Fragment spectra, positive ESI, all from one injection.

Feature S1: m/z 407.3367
[57.070, int 344 C4H9+; 69.070, int 124 C5H9+; 71.086, int 288 C5H11+; 73.065, int 116 C4H9O+; 89.060, int 763; 99.080, int 142 C6H11O+; 133.086, int 271; 153.127, int 339 C10H17O+; 241.216, int 999; 347.219, int 154]
-> Likely Laureth-5, CCCCCCCCCCCCOCCOCCOCCOCCOCCO or a close isomer (C22H46O6, [M+H]+). Likely class: Organooxygen compounds. Eluted at 7.0 min.
Chance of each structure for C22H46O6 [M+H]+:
- Laureth-5, CCCCCCCCCCCCOCCOCCOCCOCCOCCO, p=80%
- other, p=20%

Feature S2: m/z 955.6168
[79.054, int 367 C6H7+; 81.070, int 305 C6H9+; 87.044, int 637 C4H7O2+; 89.060, int 999 C4H9O2+; 91.054, int 407 C7H7+; 93.070, int 335 C7H9+; 95.086, int 424 C7H11+; 105.070, int 329 C8H9+; 133.086, int 496; 955.611, int 349 C46H92NaO18+ precursor]
-> [M+Na]+ of C46H92O18; a weak lead is CCCCCCCCCCCCCC(=O)OCCOCCOCCOCCOCCOCCOCCOCCOCCOCCOCCOCCOCCOCCOCCOCCO or something close to it. Likely class: Fatty Acyls. Another ion of the same compound would help confirm this. Eluted at 7.2 min.

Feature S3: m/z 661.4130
[57.070, int 76 C4H9+; 71.086, int 124 C5H11+; 73.029, int 174 C3H5O2+; 81.070, int 91 C6H9+; 87.044, int 113 C4H7O2+; 89.060, int 305 C4H9O2+; 95.086, int 89 C7H11+; 133.086, int 162; 285.257, int 75 C21H33+; 661.414, int 999 C32H62NaO12+ precursor]
-> [M+Na]+ of C32H62O12; a weak lead is CCCCCCCCCCCC(=O)OCCOCCOCCOCCOCCOCCOCCOCCOCCOC(C)=O or something close to it. Another ion of the same compound would help confirm this. Eluted at 7.2 min.

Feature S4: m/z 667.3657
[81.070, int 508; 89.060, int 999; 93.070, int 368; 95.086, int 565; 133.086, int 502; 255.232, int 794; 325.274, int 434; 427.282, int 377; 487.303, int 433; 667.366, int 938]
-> Mass differences fit C6H12O6 to 487.303. Low-mass fragments fit 95.086 C7H11+, 93.070 C7H9+, 89.060 C4H9O2+, 81.070 C6H9+. Candidate ion formulas, none certain: C33H56NaO12+ (score 0.20, explains 100%). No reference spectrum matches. Eluted at 7.1 min.

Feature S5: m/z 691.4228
[57.070, int 151 C4H9+; 71.086, int 249 C5H11+; 85.101, int 158 C6H13+; 87.044, int 450 C4H7O2+; 89.060, int 999 C4H9O2+; 113.060, int 234 C6H9O2+; 133.086, int 519; 177.112, int 159 C8H17O4+; 255.232, int 399 C16H31O2+; 691.424, int 968 C33H64NaO13+ precursor]
-> Ion C33H64NaO13+, likely [M+Na]+ of C33H64O13; structure open. Likely class: Carboxylic acids and derivatives. Another ion of the same compound would help confirm this. Eluted at 7.1 min.

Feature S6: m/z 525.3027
[57.070, int 360 C4H9+; 69.034, int 336 C4H5O+; 71.086, int 396 C5H11+; 81.070, int 381 C6H9+; 87.044, int 427 C4H7O2+; 89.060, int 429 C4H9O2+; 207.174, int 362 C14H23O+; 227.201, int 536 C14H27O2+; 405.262, int 504; 465.283, int 999 C24H42NaO7+]
-> Tentative composition C26H46NaO9+. Another ion of the same compound would help confirm this. Eluted at 7.0 min.

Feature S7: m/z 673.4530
[57.070, int 121 C4H9+; 59.050, int 745 C3H7O+; 71.086, int 85 C5H11+; 87.044, int 138 C4H7O2+; 89.060, int 295 C4H9O2+; 115.112, int 111 C7H15O+; 133.086, int 143; 173.154, int 152 C10H21O2+; 227.201, int 87 C14H27O2+; 673.450, int 999 C34H66NaO11+ precursor]
-> Ion C34H66NaO11+, likely [M+Na]+ of C34H66O11; structure open. Another ion of the same compound would help confirm this. Eluted at 7.1 min.

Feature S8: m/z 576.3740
[81.070, int 602 C6H9+; 93.070, int 329 C7H9+; 95.086, int 672 C7H11+; 107.086, int 366 C8H11+; 109.101, int 433 C8H13+; 121.101, int 488 C9H13+; 135.117, int 455 C10H15+; 149.133, int 544 C11H17+; 163.148, int 388 C12H19+; 259.242, int 999 C19H31+]
-> Ion C29H54NO10+, likely [M+NH4]+ of C29H50O10; structure open. Eluted at 7.1 min.

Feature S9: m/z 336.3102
[57.070, int 237 C4H9+; 71.086, int 220 C5H11+; 85.101, int 167 C6H13+; 89.060, int 999; 97.101, int 24; 107.070, int 62 C4H11O3+; 133.086, int 271; 151.096, int 598 C6H15O4+; 257.247, int 21; 319.283, int 149 C18H39O4+]
-> Likely Triethylene Glycol Monododecyl Ether, CCCCCCCCCCCCOCCOCCOCCO or a close isomer (C18H38O4, [M+NH4]+). Eluted at 7.0 min.
Chance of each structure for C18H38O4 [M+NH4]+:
- Triethylene Glycol Monododecyl Ether, CCCCCCCCCCCCOCCOCCOCCO, p=71%
- 2-[2-[2-(10-methylundecoxy)ethoxy]ethoxy]ethanol, CC(C)CCCCCCCCCOCCOCCOCCO, p=6%
- 2-[2-[2-(3-methylundecoxy)ethoxy]ethoxy]ethanol, CCCCCCCCC(C)CCOCCOCCOCCO, p=5%
- 2-[2-[2-(9-methylundecoxy)ethoxy]ethoxy]ethanol, CCC(C)CCCCCCCCOCCOCCOCCO, p=4%
- 2-[2-[2-(5-methylundecoxy)ethoxy]ethoxy]ethanol, CCCCCCC(C)CCCCOCCOCCOCCO, p=3%
- other, p=11%

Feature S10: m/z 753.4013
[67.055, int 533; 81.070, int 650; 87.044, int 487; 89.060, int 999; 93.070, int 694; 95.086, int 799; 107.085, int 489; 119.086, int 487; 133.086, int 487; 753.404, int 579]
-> Low-mass fragments fit 119.086 C9H11+, 107.085 C8H11+, 95.086 C7H11+, 93.070 C7H9+, 89.060 C4H9O2+, 87.044 C4H7O2+, 81.070 C6H9+, 67.055 C5H7+. Candidate ion formulas, none certain: C34H61N2O16+ (score 0.20, explains 100%); C39H61O14+ (score 0.11, explains 96%). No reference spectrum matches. Eluted at 7.1 min.

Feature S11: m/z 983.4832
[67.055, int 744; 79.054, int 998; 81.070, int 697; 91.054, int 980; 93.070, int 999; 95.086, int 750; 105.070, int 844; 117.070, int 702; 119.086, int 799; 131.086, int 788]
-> Low-mass fragments fit 131.086 C10H11+, 119.086 C9H11+, 117.070 C9H9+, 105.070 C8H9+, 95.086 C7H11+, 93.070 C7H9+, 91.054 C7H7+, 81.070 C6H9+, 79.054 C6H7+, 67.055 C5H7+. No confident formula. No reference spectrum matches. Eluted at 7.0 min.

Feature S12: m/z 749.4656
[71.086, int 457 C5H11+; 73.029, int 687 C3H5O2+; 81.070, int 279 C6H9+; 87.044, int 515 C4H7O2+; 89.060, int 999 C4H9O2+; 93.070, int 292 C7H9+; 95.086, int 324 C7H11+; 133.086, int 542; 311.273, int 248 C23H35+; 749.467, int 714 C36H70NaO14+ precursor]
-> Ion C36H70NaO14+, likely [M+Na]+ of C36H70O14; structure open. Another ion of the same compound would help confirm this. Eluted at 7.1 min.

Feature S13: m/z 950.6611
[87.044, int 55 C4H7O2+; 89.060, int 268 C4H9O2+; 133.086, int 146; 177.112, int 36; 255.232, int 999 C16H31O2+; 256.235, int 61]
-> Likely CCCCCCCCCCCCCC(=O)OCCOCCOCCOCCOCCOCCOCCOCCOCCOCCOCCOCCOCCOCCOCCOCCO or a close isomer (C46H92O18, [M+NH4]+). Eluted at 7.2 min.
Chance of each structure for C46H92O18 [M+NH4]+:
- CCCCCCCCCCCCCC(=O)OCCOCCOCCOCCOCCOCCOCCOCCOCCOCCOCCOCCOCCOCCOCCOCCO, p=75%
- other, p=25%

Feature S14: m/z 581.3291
[81.070, int 396 C6H9+; 89.060, int 828 C4H9O2+; 95.086, int 421 C7H11+; 133.086, int 424; 227.201, int 710 C14H27O2+; 325.273, int 687 C20H37O3+; 401.266, int 416 C23H38NaO4+; 461.287, int 509 C25H42NaO6+; 521.308, int 589 C27H46NaO8+; 581.329, int 999 C29H50NaO10+ precursor]
-> Tentative composition C29H50NaO10+. Another ion of the same compound would help confirm this. Eluted at 7.1 min.

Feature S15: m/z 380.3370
[57.070, int 259 C4H9+; 71.086, int 249 C5H11+; 85.101, int 172 C6H13+; 89.060, int 999; 107.070, int 67 C4H11O3+; 133.086, int 381; 151.096, int 51 C6H15O4+; 177.112, int 85; 195.123, int 300 C8H19O5+; 363.311, int 281 C20H43O5+]
-> Likely 3,6,9,12-Tetraoxatetracosan-1-ol, CCCCCCCCCCCCOCCOCCOCCOCCO or a close isomer (C20H42O5, [M+NH4]+). Likely class: Organooxygen compounds. Eluted at 7.0 min.
Chance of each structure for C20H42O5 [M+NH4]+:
- 3,6,9,12-Tetraoxatetracosan-1-ol, CCCCCCCCCCCCOCCOCCOCCOCCO, p=80%
- 2-[2-[2-[2-(3-methylundecoxy)ethoxy]ethoxy]ethoxy]ethanol, CCCCCCCCC(C)CCOCCOCCOCCOCCO, p=6%
- other, p=14%

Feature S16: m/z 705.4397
[57.070, int 77 C4H9+; 71.086, int 108 C5H11+; 73.029, int 160 C3H5O2+; 73.065, int 45 C4H9O+; 85.101, int 57 C6H13+; 87.044, int 174 C4H7O2+; 89.060, int 365 C4H9O2+; 133.086, int 201; 177.112, int 62 C8H17O4+; 705.440, int 999 C34H66NaO13+ precursor]
-> Tentative composition C34H66NaO13+. A better scan would help confirm this. Eluted at 7.1 min.
Chance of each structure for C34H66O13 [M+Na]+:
- CCCCCCCCCCCCCC(=O)OCCOCCOCCOCCOCCOCCOCCOCCOCCOCC(=O)O (in silico), p=7%
- CCCCCCCCCCCC(=O)OCCOCCOCCOCCOCCOCCOCCOCCOCCOCCOC(C)=O, p=3%
- other, p=90%

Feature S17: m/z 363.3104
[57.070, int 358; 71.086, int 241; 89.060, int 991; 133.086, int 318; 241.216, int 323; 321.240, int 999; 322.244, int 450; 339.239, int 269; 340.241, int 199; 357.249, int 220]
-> Composition C20H43O5+; not identified further. A better scan would help confirm this. Some main peaks are unassigned, so the spectrum may be mixed. Eluted at 7.0 min.

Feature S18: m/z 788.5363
[57.070, int 29; 67.055, int 28; 71.086, int 35; 87.044, int 815 C4H7O2+; 89.060, int 145 C4H9O2+; 95.086, int 34; 131.070, int 32; 133.086, int 67; 227.201, int 999 C14H27O2+; 228.204, int 57]
-> [M+NH4]+ of C38H74O15; a weak lead is CCCCCCCCCCCC(=O)OCCOCCOCCOCCOCCOCCOCCOCCOCCOCCOCCOCCOC(C)=O or something close to it. Likely class: Fatty Acyls. Eluted at 7.1 min.
Chance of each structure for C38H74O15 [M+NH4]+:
- CCCCCCCCCCCC(=O)OCCOCCOCCOCCOCCOCCOCCOCCOCCOCCOCCOCCOC(C)=O, p=42%
- CCCCCCCCCCCC(=O)OCCOCCOCCOCCOCCOCCOCCOCCOCCOCCOCCOCCC(=O)OC, p=3%
- other, p=55%

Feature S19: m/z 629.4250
[57.070, int 79 C4H9+; 71.086, int 105 C5H11+; 73.029, int 74 C3H5O2+; 85.101, int 57 C6H13+; 87.044, int 183 C4H7O2+; 89.060, int 325 C4H9O2+; 133.086, int 191; 177.112, int 57 C8H17O4+; 227.201, int 102 C14H27O2+; 629.425, int 999 C32H62NaO10+ precursor]
-> Tentative composition C32H62NaO10+. Another ion of the same compound would help confirm this. Eluted at 7.1 min.

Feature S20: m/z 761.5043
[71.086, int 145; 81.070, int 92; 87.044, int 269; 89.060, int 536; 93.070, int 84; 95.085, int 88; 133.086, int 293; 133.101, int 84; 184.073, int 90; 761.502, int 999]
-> Low-mass fragments fit 95.085 C7H11+, 93.070 C7H9+, 89.060 C4H9O2+, 87.044 C4H7O2+, 81.070 C6H9+, 71.086 C5H11+. No confident formula. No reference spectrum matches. Eluted at 7.1 min.

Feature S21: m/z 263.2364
[67.055, int 348 C5H7+; 81.070, int 688 C6H9+; 95.085, int 663 C7H11+; 107.085, int 264 C8H11+; 109.101, int 456 C8H13+; 121.101, int 247 C9H13+; 123.117, int 260 C9H15+; 133.101, int 315; 245.226, int 724 C18H29+; 263.237, int 999 C18H31O+ precursor]
-> Composition C18H31O+; not identified further. Likely class: Fatty Acyls. Eluted at 7.0 min.

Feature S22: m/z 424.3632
[57.070, int 266 C4H9+; 71.086, int 253 C5H11+; 73.065, int 48 C4H9O+; 85.101, int 188 C6H13+; 89.060, int 999; 133.086, int 500; 177.112, int 88; 239.149, int 152 C10H23O6+; 257.247, int 41; 407.337, int 166 C22H47O6+]
-> [M+NH4]+ of C22H46O6; a weak lead is Laureth-5, CCCCCCCCCCCCOCCOCCOCCOCCOCCO or something close to it. Likely class: Organooxygen compounds. Eluted at 7.0 min.
Chance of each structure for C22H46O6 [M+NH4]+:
- Laureth-5, CCCCCCCCCCCCOCCOCCOCCOCCOCCO, p=69%
- CCCCCC(C)CCCCCOCCOCCOCCOCCOCCO, p=7%
- CCCCCCCCC(C)CCOCCOCCOCCOCCOCCO, p=6%
- CCCCCCC(C)CCCCOCCOCCOCCOCCOCCO, p=3%
- other, p=15%

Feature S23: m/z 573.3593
[57.070, int 137 C4H9+; 71.086, int 248 C5H11+; 81.070, int 192 C6H9+; 85.101, int 140 C6H13+; 87.044, int 249 C4H7O2+; 89.060, int 659 C4H9O2+; 95.086, int 145 C7H11+; 107.086, int 122 C8H11+; 133.086, int 323; 573.359, int 999 C28H54NaO10+ precursor]
-> Ion C28H54NaO10+, likely [M+Na]+ of C28H54O10; structure open. Eluted at 7.0 min.

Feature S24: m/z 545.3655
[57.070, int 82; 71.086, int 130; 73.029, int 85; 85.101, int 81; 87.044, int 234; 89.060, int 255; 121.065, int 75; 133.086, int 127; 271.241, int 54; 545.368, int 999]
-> Low-mass fragments fit 121.065 C8H9O+, 89.060 C4H9O2+, 87.044 C4H7O2+, 85.101 C6H13+, 73.029 C3H5O2+, 71.086 C5H11+, 57.070 C4H9+. Candidate ion formulas, none certain: C29H53O9+ (score 0.10, explains 100%). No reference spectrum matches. Eluted at 7.0 min.

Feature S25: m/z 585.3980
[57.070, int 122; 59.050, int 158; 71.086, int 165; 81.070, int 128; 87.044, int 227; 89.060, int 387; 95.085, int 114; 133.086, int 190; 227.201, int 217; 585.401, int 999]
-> Candidate ion formulas, none certain: C32H57O9+ (score 0.68, explains 100%). Top candidate: [M+H]+ of C32H56O9. Assuming C32H57O9+: assigned ions: 227.201 C14H27O2+, 95.085 C7H11+, 87.044 C4H7O2+, 81.070 C6H9+, 71.086 C5H11+, 59.050 C3H7O+, 57.070 C4H9+. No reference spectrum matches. Eluted at 7.2 min.

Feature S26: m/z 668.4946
[67.055, int 173 C5H7+; 81.070, int 278 C6H9+; 89.060, int 719 C4H9O2+; 95.085, int 276 C7H11+; 109.101, int 162 C8H13+; 133.086, int 380; 183.138, int 257 C11H19O2+; 199.133, int 259 C11H19O3+; 307.262, int 854 C20H35O2+; 325.273, int 999 C20H37O3+]
-> Ion C34H70NO11+, likely [M+NH4]+ of C34H66O11; structure open. Eluted at 7.1 min.
Chance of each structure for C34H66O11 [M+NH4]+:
- CCCCCCC(O)CC=CCCCCCCCC(=O)OCCOCCOCCOCCOCCOCCOCCOCCO (in silico), p=13%
- other, p=87%

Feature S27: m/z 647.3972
[57.070, int 48 C4H9+; 71.086, int 62 C5H11+; 85.101, int 40 C6H13+; 87.044, int 78 C4H7O2+; 89.060, int 212 C4H9O2+; 113.060, int 66 C6H9O2+; 121.065, int 37 C8H9O+; 133.086, int 108; 255.232, int 211 C16H31O2+; 647.398, int 999 C31H60NaO12+ precursor]
-> Ion C31H60NaO12+, likely [M+Na]+ of C31H60O12; structure open. Another ion of the same compound would help confirm this. Eluted at 7.1 min.

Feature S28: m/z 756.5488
[67.055, int 162 C5H7+; 81.070, int 256 C6H9+; 87.044, int 167 C4H7O2+; 89.060, int 999 C4H9O2+; 95.086, int 255 C7H11+; 133.086, int 539; 183.138, int 289 C11H19O2+; 199.133, int 241 C11H19O3+; 307.262, int 801 C20H35O2+; 325.273, int 901 C20H37O3+]
-> Tentative composition C38H78NO13+. Eluted at 7.1 min.
Chance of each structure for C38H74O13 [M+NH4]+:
- CCCCCCC(O)CC=CCCCCCCCC(=O)OCCOCCOCCOCCOCCOCCOCCOCCOCCOCCO (in silico), p=11%
- other, p=89%

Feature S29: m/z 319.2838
[57.070, int 666 C4H9+; 69.070, int 287 C5H9+; 71.086, int 653 C5H11+; 81.070, int 400 C6H9+; 83.086, int 255 C6H11+; 89.060, int 999; 95.085, int 267 C7H11+; 97.101, int 260 C7H13+; 141.127, int 233 C9H17O+; 151.097, int 280 C6H15O4+]
-> Likely Triethylene Glycol Monododecyl Ether, CCCCCCCCCCCCOCCOCCOCCO or a close isomer (C18H38O4, [M+H]+). Likely class: Organooxygen compounds. Eluted at 7.0 min.
Chance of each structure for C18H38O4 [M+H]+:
- Triethylene Glycol Monododecyl Ether, CCCCCCCCCCCCOCCOCCOCCO, p=77%
- other, p=23%

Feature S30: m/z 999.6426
[67.055, int 293 C5H7+; 71.086, int 270 C5H11+; 81.070, int 277 C6H9+; 87.044, int 662 C4H7O2+; 89.060, int 999 C4H9O2+; 91.054, int 259 C7H7+; 105.070, int 234 C8H9+; 107.085, int 266 C8H11+; 117.070, int 260 C9H9+; 133.086, int 360]
-> [M+Na]+ of C48H96O19; a weak lead is CCCCCCCCCCCCCC(=O)OCCOCCOCCOCCOCCOCCOCCOCCOCCOCCOCCOCCOCCOCCOCCOCCOCCO or something close to it. Another ion of the same compound would help confirm this. Eluted at 7.2 min.

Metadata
Species: Homo sapiens
MS platform: Q Exactive
Study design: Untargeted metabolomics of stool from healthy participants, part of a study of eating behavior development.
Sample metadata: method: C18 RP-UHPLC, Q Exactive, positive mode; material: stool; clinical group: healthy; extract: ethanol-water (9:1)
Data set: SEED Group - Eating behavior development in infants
